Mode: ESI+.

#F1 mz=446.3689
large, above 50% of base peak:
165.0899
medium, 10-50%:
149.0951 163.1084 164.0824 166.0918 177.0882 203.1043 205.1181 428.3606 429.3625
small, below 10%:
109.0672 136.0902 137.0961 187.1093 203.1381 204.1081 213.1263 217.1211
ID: Losses from the precursor: H2O to 428.3606. Tentative formulas, best first: C27H48N3O2+ (66% of fragment height). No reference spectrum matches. Retention time: 788 s.

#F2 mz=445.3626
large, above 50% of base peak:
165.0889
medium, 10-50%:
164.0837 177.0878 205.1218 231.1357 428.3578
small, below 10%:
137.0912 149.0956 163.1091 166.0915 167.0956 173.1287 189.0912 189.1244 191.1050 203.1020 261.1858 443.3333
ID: The ion is C29H49O3+. A better scan would help confirm this. Much of the strong signal is not assigned to this ion. Retention time: 794 s.

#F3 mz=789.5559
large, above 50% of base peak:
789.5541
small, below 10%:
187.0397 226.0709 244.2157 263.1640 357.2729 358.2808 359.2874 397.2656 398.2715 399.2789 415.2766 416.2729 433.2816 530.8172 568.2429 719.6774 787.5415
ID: Tentative composition C48H78NaO7+. A better scan would help confirm this. Retention time: 797 s.

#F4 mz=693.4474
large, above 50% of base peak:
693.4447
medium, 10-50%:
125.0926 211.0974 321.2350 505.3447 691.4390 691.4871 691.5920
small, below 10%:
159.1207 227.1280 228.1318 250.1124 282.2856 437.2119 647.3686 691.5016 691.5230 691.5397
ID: Tentative formulas, best first: C37H67NaO8P+ (62% of fragment height). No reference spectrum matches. Retention time: 797 s.

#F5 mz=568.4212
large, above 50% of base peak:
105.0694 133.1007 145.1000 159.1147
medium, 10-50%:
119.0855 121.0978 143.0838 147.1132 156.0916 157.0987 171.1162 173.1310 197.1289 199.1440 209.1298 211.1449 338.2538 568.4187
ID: No formula scored well. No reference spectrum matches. Retention time: 806 s.

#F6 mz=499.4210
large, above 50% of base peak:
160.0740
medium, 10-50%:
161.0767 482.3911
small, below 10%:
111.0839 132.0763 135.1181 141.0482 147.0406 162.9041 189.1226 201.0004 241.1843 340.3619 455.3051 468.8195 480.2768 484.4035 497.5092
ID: Likely N-behenoyl-5-hydroxytryptamide, CCCCCCCCCCCCCCCCCCCCCC(=O)NCCc1c[nH]c2ccc(O)cc12 or a close isomer (C32H54N2O2, [M+H]+). Likely class: Indoles and derivatives. Estimated probability 0.74. Retention time: 827 s.
Peak assignments: 160.0740 C10H10NO+; 135.1181 C10H15+
Chance of each structure for C32H54N2O2 [M+H]+: N-behenoyl-5-hydroxytryptamide, CCCCCCCCCCCCCCCCCCCCCC(=O)NCCc1c[nH]c2ccc(O)cc12 0.48; something else 0.52

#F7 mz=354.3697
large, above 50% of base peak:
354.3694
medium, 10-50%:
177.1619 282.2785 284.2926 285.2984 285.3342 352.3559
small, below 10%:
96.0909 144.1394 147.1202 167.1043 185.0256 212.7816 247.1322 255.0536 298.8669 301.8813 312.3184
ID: The ion is C23H48NO+. A better scan would help confirm this. Retention time: 830 s.

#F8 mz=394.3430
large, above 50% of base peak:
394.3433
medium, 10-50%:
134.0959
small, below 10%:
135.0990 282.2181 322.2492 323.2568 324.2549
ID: Likely DODPA, CC(C)(C)CC(C)(C)c1ccc(Nc2ccc(C(C)(C)CC(C)(C)C)cc2)cc1 (C28H43N, [M+H]+). Likely class: Benzene and substituted derivatives. Estimated probability 0.71. Retention time: 848 s.
Peak assignments: 394.3433 C28H44N+ (precursor); 322.2492 C23H32N+ from *C(C)(C)c1ccc(Nc2ccc(C(C)(C)CC(C)(C)C)cc2)cc1; 134.0959 C9H12N+
Chance of each structure for C28H43N [M+H]+: DODPA, CC(C)(C)CC(C)(C)c1ccc(Nc2ccc(C(C)(C)CC(C)(C)C)cc2)cc1 0.71; CCCCCC(C)(C)c1ccc(Nc2ccc(C(C)(C)CCCCC)cc2)cc1 0.12; CCC(C)(C)C(C)(C)c1ccc(Nc2ccc(C(C)(C)C(C)(C)CC)cc2)cc1 0.04; something else 0.13

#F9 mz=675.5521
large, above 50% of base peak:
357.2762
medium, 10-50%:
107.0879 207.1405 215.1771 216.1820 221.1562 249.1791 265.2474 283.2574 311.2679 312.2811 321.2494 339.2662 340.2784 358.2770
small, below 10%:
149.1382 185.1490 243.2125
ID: Likely formula C42H74O6 ([M+H]+, ion C42H75O6+). Likely class: Steroids and steroid derivatives. A better scan would help confirm this. Estimated probability 0.83. Retention time: 853 s.
Peak assignments: 357.2762 C24H37O2+; 339.2662 C24H35O+; 243.2125 C18H27+; 221.1562 C14H21O2+; 215.1771 C16H23+; 207.1405 C13H19O2+
Chance of each structure for C42H74O6 [M+H]+: CCCCCCC(O)CCCCCCCCCCC(=O)OC1CCC2(C)C(CCC3C2CC(O)C2(C)C(C(C)CCC(=O)O)CCC32)C1 (in silico) 0.07; CCCCCCC(O)CCCCCCCCCCC(=O)OC1CCC2(C)C(C1)CC(O)C1C2CCC2(C)C(C(C)CCC(=O)O)CCC12 (in silico) 0.05; something else 0.88

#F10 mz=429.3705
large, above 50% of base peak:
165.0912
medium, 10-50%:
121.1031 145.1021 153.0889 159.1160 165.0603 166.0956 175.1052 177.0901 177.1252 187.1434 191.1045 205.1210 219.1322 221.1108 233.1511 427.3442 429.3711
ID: Tentative composition C29H49O2+. Estimated probability 0.78. Retention time: 857 s.
Peak assignments: 429.3711 C29H49O2+ (precursor); 233.1511 C15H21O2+; 205.1210 C13H17O2+; 191.1045 C12H15O2+; 177.0901 C11H13O2+; 165.0912 C10H13O2+; 159.1160 C12H15+; 145.1021 C11H13+; 121.1031 C9H13+

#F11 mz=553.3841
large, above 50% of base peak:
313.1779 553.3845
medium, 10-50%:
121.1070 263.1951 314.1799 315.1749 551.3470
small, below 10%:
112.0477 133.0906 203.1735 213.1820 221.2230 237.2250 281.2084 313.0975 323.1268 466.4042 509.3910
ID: Tentative composition C35H53O5+. A better scan would help confirm this. Estimated probability 0.76. Retention time: 861 s.
Peak assignments: 553.3845 C35H53O5+ (precursor); 313.1779 C20H25O3+; 281.2084 C17H29O3+
Chance of each structure for C35H52O5 [M+H]+: 8-Hydroxyhyperforin 8,1-hemiacetal, CC(C)=CCCC1(C)C(CC=C(C)C)CC2(CC=C(C)C)C(=O)C3(CC=C(C)C)OC2(O)C1(C(=O)C(C)C)C3=O 0.10; something else 0.90

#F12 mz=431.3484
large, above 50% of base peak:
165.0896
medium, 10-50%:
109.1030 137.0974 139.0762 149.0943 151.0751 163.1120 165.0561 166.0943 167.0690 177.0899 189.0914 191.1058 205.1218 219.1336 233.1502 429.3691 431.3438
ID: Tentative composition C28H47O3+. A better scan would help confirm this. Estimated probability 0.56. Retention time: 867 s.
Peak assignments: 205.1218 C13H17O2+; 191.1058 C12H15O2+; 189.0914 C12H13O2+; 177.0899 C11H13O2+; 167.0690 C9H11O3+; 165.0896 C10H13O2+; 165.0561 C9H9O3+; 163.1120 C11H15O+; 151.0751 C9H11O2+; 149.0943 C10H13O+; 139.0762 C8H11O2+; 137.0974 C9H13O+; 109.1030 C8H13+

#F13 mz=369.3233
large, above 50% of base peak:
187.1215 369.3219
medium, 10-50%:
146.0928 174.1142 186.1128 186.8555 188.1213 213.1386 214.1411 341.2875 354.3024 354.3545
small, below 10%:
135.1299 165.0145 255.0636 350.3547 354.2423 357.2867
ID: Tentative composition C25H41N2+. A better scan would help confirm this. Estimated probability 0.73. Retention time: 885 s.
Peak assignments: 213.1386 C14H17N2+; 187.1215 C12H15N2+

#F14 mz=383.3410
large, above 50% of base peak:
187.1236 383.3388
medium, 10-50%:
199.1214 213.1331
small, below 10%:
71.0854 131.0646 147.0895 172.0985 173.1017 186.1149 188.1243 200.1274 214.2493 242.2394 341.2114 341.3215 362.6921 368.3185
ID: Tentative composition C26H43N2+. A better scan would help confirm this. Estimated probability 0.71. Retention time: 906 s.
Peak assignments: 383.3388 C26H43N2+ (precursor); 341.3215 C25H41+; 199.1214 C13H15N2+; 187.1236 C12H15N2+; 71.0854 C5H11+

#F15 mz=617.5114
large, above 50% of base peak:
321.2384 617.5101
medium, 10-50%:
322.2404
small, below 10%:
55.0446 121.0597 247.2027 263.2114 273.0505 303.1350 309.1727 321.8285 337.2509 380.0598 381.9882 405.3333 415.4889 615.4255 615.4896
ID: Likely formula C37H70O5 ([M+Na]+, ion C37H70NaO5+). A better scan would help confirm this. Estimated probability 0.90. Retention time: 942 s.
Peak assignments: 617.5101 C37H70NaO5+ (precursor); 321.2384 C18H34NaO3+; 247.2027 C15H28NaO+

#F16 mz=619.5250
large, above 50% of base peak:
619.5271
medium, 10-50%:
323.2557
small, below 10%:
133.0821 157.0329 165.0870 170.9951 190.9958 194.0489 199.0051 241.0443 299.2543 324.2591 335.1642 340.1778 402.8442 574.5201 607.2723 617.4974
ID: Tentative composition C37H70NaO5+. What was isolated is the M+2 isotope of that ion. Retention time: 952 s.

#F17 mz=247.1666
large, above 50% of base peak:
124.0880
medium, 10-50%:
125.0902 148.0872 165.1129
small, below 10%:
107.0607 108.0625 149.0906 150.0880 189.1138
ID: Tentative composition C12H19N6+. Estimated probability 0.74. Retention time: 973 s.
Peak assignments: 189.1138 C10H13N4+; 165.1129 C8H13N4+; 148.0872 C8H10N3+; 124.0880 C6H10N3+; 107.0607 C6H7N2+

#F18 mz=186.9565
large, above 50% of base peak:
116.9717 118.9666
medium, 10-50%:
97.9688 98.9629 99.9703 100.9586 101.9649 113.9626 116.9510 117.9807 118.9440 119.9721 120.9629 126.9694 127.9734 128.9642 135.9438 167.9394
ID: Reads as inorganic or metal-containing ion. Estimated probability 0.80. Retention time: 988 s.

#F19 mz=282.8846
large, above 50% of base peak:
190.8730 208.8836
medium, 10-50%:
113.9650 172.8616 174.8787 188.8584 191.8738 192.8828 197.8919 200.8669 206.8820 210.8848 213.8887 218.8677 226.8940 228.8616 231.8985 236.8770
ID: Reads as inorganic or metal-containing ion. Estimated probability 0.80. Retention time: 988 s.

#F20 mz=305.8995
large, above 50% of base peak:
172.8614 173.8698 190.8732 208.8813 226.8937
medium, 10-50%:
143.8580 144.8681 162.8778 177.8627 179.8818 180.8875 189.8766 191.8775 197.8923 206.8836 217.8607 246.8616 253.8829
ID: Reads as inorganic or metal-containing ion. A better scan would help confirm this. Estimated probability 0.78. Retention time: 993 s.

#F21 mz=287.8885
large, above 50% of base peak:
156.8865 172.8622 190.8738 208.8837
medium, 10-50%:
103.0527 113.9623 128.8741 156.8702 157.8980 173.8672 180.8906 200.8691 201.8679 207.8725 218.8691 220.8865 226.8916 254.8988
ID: Reads as inorganic or metal-containing ion. A better scan would help confirm this. Estimated probability 0.78. Retention time: 993 s.

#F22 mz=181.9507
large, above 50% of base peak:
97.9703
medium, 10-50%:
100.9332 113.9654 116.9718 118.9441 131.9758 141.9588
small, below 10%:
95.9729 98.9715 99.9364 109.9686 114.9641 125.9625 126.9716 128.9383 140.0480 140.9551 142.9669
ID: Reads as inorganic or metal-containing ion. Estimated probability 0.80. Retention time: 994 s.

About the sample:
Organism or sample type: Homo sapiens
Mass spectrometer: maXis
Study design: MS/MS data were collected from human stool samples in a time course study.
Method: maXis instrument, MS/MS
Material: stool
Dataset: Human Stool Study from Human Stool
